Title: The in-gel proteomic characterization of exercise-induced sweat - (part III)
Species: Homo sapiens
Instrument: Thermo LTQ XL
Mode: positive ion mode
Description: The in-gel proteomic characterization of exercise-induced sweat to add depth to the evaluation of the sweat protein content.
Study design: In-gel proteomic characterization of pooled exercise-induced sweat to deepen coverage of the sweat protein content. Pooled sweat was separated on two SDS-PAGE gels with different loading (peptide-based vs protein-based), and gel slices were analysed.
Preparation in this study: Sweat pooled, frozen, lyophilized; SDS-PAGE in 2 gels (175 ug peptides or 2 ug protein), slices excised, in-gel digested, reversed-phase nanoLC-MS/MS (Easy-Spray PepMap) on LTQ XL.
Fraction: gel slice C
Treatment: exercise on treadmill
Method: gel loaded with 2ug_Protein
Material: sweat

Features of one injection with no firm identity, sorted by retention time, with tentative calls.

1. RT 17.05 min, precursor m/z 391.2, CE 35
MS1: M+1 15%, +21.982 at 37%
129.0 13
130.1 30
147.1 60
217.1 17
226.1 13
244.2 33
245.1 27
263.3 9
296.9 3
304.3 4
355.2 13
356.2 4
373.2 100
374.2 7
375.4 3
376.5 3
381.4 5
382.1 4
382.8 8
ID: Tentative composition C19H35O8+. This spectrum alone may not be enough to confirm it.

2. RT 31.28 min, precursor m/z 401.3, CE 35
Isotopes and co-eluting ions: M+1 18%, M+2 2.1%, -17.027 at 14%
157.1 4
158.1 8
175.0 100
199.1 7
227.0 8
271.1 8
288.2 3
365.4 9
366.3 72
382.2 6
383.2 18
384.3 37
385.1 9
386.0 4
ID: Tentative composition C18H37N6O4+. This spectrum alone may not be enough to confirm it.

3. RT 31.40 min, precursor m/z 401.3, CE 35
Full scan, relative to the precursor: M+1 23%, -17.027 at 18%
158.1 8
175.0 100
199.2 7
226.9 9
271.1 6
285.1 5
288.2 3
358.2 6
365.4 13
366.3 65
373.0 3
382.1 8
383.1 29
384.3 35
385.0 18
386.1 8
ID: Tentative composition C18H37N6O4+. This spectrum alone may not be enough to confirm it.

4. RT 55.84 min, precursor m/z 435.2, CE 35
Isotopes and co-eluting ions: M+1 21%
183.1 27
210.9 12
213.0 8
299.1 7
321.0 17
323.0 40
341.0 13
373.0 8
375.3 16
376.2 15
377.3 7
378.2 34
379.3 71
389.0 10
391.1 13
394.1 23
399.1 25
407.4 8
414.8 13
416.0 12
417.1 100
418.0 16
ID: Tentative composition C22H36NaO7+. This spectrum alone may not be enough to confirm it.

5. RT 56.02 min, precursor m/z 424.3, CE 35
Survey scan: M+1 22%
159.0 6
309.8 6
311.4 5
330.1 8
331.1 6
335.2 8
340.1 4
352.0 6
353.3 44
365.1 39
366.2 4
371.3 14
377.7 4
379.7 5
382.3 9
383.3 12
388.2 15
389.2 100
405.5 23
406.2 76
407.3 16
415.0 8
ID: Tentative composition C24H42NO5+. This spectrum alone may not be enough to confirm it.

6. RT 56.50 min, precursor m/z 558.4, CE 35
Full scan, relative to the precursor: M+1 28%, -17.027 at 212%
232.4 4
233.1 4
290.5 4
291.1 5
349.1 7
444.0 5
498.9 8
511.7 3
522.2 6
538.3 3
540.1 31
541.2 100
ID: Tentative composition C27H60NO10+. This spectrum alone may not be enough to confirm it.

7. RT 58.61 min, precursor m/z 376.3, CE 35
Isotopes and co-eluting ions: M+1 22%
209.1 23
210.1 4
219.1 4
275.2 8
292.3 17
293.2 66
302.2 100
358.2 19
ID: Tentative composition C21H34N3O3+. This spectrum alone may not be enough to confirm it.

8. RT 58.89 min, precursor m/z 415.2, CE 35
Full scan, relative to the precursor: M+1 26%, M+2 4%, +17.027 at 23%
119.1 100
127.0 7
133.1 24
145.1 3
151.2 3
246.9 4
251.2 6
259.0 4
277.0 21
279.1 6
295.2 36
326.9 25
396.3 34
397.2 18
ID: Tentative composition C24H31O6+. This spectrum alone may not be enough to confirm it.

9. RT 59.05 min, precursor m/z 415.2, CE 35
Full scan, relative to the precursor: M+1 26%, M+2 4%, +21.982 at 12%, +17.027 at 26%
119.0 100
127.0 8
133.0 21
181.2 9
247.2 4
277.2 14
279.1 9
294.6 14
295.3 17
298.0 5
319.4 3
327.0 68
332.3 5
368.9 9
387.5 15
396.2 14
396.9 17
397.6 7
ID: Tentative composition C24H31O6+. This spectrum alone may not be enough to confirm it.

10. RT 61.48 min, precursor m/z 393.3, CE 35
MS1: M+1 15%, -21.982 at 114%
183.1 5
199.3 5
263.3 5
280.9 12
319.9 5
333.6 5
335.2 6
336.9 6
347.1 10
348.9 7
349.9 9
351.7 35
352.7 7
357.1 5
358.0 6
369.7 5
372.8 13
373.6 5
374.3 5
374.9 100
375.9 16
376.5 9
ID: Tentative composition C22H42NaO4+. This spectrum alone may not be enough to confirm it.

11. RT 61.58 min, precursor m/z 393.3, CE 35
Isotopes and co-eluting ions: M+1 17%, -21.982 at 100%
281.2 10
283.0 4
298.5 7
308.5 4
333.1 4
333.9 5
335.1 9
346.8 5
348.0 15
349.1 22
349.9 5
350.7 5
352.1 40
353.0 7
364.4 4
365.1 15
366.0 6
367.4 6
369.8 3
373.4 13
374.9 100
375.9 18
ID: Tentative composition C22H42NaO4+. This spectrum alone may not be enough to confirm it.
